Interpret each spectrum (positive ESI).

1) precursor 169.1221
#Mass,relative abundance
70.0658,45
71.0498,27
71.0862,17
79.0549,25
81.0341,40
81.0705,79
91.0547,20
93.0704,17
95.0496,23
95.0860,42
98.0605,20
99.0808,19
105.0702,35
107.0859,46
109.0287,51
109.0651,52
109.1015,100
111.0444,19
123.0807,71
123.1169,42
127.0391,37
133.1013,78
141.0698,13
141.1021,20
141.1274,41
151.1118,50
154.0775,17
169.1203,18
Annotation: Losses from the precursor: H2O to 151.1118, 2 H2O to 133.1013, C2H6O to 123.0807, C2H4O2 to 109.1015. Small ions: 151.1118 C10H15O+, 123.0807 C8H11O+, 109.1015 C8H13+, 109.0651 C7H9O+, 81.0705 C6H9+. Formula: undetermined. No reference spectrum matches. tR 9.3 min.

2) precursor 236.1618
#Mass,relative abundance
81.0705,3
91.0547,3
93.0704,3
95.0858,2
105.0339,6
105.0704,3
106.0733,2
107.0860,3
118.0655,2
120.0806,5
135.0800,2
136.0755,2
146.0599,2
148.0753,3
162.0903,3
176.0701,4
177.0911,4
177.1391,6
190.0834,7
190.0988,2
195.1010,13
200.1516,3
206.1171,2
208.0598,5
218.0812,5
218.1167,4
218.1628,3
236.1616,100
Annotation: Small ions: 95.0858 C7H11+, 81.0705 C6H9+. Formula: undetermined. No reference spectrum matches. tR 9.2 min.

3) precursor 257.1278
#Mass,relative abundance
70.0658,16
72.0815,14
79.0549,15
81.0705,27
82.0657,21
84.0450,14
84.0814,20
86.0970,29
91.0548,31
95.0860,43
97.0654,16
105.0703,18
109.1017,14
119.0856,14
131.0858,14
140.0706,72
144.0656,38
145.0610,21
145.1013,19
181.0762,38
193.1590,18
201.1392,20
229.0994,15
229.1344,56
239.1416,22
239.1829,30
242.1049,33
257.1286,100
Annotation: Losses from the precursor: CO to 229.1344. Ion formula probably C15H17N2O2+. A better scan would help confirm this. Estimated probability 0.87. tR 9.3 min.

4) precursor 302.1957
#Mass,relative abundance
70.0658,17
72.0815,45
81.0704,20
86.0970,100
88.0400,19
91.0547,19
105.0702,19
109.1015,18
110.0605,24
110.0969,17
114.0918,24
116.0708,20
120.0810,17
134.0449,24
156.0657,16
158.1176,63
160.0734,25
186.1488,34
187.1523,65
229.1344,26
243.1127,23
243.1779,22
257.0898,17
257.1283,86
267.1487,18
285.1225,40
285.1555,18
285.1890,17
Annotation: Ion formula probably C15H28NO5+. Estimated probability 0.57. tR 9.3 min.

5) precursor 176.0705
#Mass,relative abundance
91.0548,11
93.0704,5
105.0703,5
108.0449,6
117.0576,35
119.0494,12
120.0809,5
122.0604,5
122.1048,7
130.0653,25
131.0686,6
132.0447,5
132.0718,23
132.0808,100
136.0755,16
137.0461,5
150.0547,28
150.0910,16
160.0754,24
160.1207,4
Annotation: Losses from the precursor: CO2 to 132.0808, CH2O2 to 130.0653. C10H10NO2+; most likely C10H9NO2 as [M+H]+. No structure assigned. Estimated probability 0.77. tR 9.4 min.

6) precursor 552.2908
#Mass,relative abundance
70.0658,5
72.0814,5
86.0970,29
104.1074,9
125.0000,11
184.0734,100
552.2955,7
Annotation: Small ions: 104.1074 C5H14NO+, 86.0970 C5H12N+, 70.0658 C4H8N+. Candidate ion formulas, none certain: C30H43NNaO7+, score 0.11. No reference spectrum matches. tR 9.3 min.

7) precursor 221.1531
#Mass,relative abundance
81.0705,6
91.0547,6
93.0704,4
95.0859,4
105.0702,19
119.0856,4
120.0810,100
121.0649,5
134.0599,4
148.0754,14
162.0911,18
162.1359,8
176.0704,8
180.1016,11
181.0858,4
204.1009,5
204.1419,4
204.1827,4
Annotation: Small ions: 121.0649 C8H9O+, 105.0702 C8H9+, 91.0547 C7H7+, 81.0705 C6H9+. Formula: undetermined. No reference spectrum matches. tR 9.3 min.

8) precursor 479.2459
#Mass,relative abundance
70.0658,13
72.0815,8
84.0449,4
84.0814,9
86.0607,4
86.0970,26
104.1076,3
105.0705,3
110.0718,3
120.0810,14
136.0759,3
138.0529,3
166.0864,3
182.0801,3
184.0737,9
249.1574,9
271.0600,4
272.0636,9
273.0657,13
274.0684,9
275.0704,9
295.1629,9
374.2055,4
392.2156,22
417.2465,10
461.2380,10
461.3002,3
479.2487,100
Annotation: Small ions: 120.0810 C8H10N+, 86.0970 C5H12N+, 84.0814 C5H10N+, 72.0815 C4H10N+, 70.0658 C4H8N+. Candidate ion formulas, none certain: C18H35N6O9+, score 0.31. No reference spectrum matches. tR 9.3 min.

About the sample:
Instrument: Q Exactive
Medium: SY
Run type: medium control
Extract: methanol
Project: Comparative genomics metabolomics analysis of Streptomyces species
